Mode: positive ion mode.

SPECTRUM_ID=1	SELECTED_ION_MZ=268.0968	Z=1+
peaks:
89.060,6
90.977,28
131.951,5
158.964,9
172.978,15
184.112,72 [C13H14N+ loss of C3O3]
195.123,8
212.107,179 [C14H14NO+ loss of C2O2]
240.102,16 [C15H14NO2+ loss of CO]
244.963,7
268.097,1000 [C16H14NO3+ precursor]
$$$$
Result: The ion is C16H14NO3+. Likely class: Coumarins and derivatives. Estimated probability 1.00. RT 5.8 min.
Possible structures (probability): 30% Coumarin 343, O=C(O)c1cc2cc3c4c(c2oc1=O)CCCN4CCC3 as [M+H-H2O]+ | 4% Cc1cc(=O)oc2c1c(=O)n1c3c(cccc23)CCC1 as [M+H]+ | 66% other

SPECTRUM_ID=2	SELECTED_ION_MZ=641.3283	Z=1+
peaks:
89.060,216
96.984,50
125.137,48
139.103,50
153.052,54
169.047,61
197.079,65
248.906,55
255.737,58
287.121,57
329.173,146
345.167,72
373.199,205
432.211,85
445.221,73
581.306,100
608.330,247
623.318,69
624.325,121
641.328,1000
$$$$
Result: Ion formula probably C34H50NaO10+. RT 5.9 min.

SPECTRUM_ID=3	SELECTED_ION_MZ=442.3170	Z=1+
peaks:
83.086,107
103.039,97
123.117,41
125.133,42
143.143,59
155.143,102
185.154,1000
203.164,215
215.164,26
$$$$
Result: Ranked ion formulas (unconfirmed): C24H44NO6+ (score 0.63, explains 100%). Assuming C24H44NO6+: main product ions: 203.164 C11H23O3+, 185.154 C11H21O2+, 155.143 C10H19O+, 143.143 C9H19O+, 125.133 C9H17+, 123.117 C9H15+, 103.039 C4H7O3+, 83.086 C6H11+. RT 5.9 min.

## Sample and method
Mass spectrometer: Q Exactive
Preparation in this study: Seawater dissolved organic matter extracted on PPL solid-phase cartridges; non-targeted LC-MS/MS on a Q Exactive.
Sample metadata: run type: pooled QC
Title: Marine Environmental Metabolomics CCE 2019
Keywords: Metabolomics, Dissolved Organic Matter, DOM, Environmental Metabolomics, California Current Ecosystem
